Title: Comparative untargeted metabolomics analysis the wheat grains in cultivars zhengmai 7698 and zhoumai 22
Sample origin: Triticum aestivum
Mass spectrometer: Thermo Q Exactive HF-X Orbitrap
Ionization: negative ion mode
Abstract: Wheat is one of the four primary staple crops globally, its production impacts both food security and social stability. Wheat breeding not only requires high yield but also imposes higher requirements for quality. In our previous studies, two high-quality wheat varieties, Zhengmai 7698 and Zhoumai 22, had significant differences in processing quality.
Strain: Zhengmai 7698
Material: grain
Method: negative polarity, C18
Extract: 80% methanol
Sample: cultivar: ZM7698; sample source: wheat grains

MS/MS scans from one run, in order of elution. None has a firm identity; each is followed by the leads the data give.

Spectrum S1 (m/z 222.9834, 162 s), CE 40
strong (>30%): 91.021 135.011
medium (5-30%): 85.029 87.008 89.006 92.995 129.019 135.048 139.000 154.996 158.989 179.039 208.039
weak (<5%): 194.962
Tentative formulas, best first: C7H8ClO4S- 0.09. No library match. The spectrum may be mixed.

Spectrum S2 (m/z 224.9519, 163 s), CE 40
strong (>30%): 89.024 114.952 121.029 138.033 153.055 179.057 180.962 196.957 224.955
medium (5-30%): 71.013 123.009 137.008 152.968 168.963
Precursor loses CO2 to 180.962. No confident formula. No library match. The spectrum may be mixed.

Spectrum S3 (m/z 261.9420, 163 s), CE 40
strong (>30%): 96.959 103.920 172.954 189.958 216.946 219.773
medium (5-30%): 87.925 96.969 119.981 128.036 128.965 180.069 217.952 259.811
Likely inorganic or metal-containing ion.

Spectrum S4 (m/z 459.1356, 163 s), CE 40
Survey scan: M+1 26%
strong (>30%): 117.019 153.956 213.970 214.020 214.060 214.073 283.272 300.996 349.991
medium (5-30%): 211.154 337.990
Tentative composition C16H27O15-. A better scan would help confirm this. Much of the strong signal is not assigned to this ion.

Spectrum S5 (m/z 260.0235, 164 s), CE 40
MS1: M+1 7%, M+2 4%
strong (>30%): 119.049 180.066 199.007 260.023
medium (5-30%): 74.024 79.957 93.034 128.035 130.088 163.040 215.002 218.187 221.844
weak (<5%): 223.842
[M-H]- of C9H11NO6S; best candidate, uncertain: tyrosine O-sulfate, NC(Cc1ccc(OS(=O)(=O)O)cc1)C(=O)O. Class: Carboxylic acids and derivatives. A better scan would help confirm this.
Peaks: 74.024: C2H4NO2-; 93.034: C6H5O-; 119.049: C8H7O-; 128.035: C5H6NO3-; 180.066: C9H10NO3- (SO3 lost); 260.023: precursor
Possible structures for C9H11NO6S [M-H]- (probability): tyrosine O-sulfate, NC(Cc1ccc(OS(=O)(=O)O)cc1)C(=O)O 58%; none of these 42%

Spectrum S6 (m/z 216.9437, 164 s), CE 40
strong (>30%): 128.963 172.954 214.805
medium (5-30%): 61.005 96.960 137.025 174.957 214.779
Likely inorganic or metal-containing ion. The spectrum may be mixed.

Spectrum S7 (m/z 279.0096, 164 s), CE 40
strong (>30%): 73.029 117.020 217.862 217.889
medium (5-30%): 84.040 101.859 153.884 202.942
Likely inorganic or metal-containing ion. The spectrum may be mixed.

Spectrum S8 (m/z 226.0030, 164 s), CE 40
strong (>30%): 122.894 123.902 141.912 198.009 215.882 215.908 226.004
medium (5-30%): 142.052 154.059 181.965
Likely inorganic or metal-containing ion. The spectrum may be mixed.

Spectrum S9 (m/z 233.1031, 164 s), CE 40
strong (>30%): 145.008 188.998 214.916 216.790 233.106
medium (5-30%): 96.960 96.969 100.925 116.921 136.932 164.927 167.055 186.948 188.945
Tentative composition C10H17O6-. Another ion of the same compound would help confirm this. Much of the strong signal is not assigned to this ion. The spectrum may be mixed.

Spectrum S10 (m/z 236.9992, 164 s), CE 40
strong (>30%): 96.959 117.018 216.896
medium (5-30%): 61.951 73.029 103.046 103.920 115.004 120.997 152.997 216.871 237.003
Tentative composition C6H3F6O3-. This spectrum alone may not be enough to confirm it. Much of the strong signal is not assigned to this ion. The spectrum may be mixed.

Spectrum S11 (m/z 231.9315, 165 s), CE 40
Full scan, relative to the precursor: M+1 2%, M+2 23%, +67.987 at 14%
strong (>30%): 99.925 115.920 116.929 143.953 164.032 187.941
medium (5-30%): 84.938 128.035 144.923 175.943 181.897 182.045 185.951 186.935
Likely inorganic or metal-containing ion.

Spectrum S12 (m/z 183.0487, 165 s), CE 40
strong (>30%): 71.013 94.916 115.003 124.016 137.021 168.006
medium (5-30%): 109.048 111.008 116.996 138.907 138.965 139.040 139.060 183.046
No confident formula. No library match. The spectrum may be mixed.

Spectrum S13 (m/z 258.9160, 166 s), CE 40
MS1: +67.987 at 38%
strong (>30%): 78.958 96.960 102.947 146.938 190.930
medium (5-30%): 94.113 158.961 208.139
Likely inorganic or metal-containing ion.

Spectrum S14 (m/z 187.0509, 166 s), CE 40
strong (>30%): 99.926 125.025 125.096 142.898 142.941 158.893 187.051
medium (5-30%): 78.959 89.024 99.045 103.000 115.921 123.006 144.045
No confident formula. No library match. The spectrum may be mixed.

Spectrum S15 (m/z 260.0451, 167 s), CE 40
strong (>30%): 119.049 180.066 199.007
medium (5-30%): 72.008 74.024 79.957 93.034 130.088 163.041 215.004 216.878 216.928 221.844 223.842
No confident formula. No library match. The spectrum may be mixed.

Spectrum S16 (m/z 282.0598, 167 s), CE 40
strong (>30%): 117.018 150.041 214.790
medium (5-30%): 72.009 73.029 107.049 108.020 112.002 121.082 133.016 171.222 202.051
No confident formula. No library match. The spectrum may be mixed.

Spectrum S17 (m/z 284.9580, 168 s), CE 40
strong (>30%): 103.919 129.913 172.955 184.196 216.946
Likely inorganic or metal-containing ion. The spectrum may be mixed.

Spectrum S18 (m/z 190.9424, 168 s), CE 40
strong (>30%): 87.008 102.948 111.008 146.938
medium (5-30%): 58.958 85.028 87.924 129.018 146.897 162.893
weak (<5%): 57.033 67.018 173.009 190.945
No confident formula. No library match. The spectrum may be mixed.

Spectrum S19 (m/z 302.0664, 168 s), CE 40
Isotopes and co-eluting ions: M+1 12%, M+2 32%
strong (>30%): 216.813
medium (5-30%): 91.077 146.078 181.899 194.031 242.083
Tentative composition C10H13ClN5O4-. Another ion of the same compound would help confirm this. Much of the strong signal is not assigned to this ion.

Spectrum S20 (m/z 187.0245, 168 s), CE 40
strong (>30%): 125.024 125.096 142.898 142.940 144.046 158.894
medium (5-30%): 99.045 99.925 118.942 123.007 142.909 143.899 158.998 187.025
No confident formula. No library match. The spectrum may be mixed.

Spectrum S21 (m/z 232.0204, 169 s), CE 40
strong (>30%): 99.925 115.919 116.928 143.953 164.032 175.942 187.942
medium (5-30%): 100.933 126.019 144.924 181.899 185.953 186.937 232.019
Likely inorganic or metal-containing ion. The spectrum may be mixed.

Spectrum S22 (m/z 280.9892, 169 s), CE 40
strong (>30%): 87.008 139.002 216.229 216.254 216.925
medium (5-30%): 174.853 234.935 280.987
Likely inorganic or metal-containing ion. A better scan would help confirm this. The spectrum may be mixed.

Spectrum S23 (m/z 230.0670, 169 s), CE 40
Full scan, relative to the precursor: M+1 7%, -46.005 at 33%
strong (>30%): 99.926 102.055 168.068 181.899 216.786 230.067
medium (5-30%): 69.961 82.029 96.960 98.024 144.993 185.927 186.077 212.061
Tentative composition C9H12NO6-.

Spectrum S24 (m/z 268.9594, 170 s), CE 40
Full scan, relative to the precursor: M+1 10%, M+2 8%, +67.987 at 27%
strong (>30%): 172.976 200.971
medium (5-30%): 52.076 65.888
Likely inorganic or metal-containing ion.

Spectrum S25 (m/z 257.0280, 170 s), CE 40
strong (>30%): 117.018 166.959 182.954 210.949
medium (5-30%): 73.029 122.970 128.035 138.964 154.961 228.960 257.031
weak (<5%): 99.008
Likely inorganic or metal-containing ion. The spectrum may be mixed.

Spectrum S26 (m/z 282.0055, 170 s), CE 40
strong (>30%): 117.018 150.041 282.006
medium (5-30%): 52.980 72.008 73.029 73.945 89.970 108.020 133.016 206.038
No confident formula. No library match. The spectrum may be mixed.

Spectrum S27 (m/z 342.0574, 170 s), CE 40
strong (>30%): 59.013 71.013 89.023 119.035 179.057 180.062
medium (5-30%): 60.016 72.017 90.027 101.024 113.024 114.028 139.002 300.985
Tentative formulas, best first: C12H12N3O9- 0.31. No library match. The spectrum may be mixed.

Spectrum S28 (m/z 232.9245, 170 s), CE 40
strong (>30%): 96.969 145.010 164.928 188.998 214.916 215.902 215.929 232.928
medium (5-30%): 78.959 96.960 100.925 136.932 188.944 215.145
Likely inorganic or metal-containing ion. The spectrum may be mixed.

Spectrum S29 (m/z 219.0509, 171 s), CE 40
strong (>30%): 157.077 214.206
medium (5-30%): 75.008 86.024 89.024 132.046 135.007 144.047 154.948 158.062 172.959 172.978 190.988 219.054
Tentative composition C8H11O7-. Another ion of the same compound would help confirm this. Much of the strong signal is not assigned to this ion. The spectrum may be mixed.
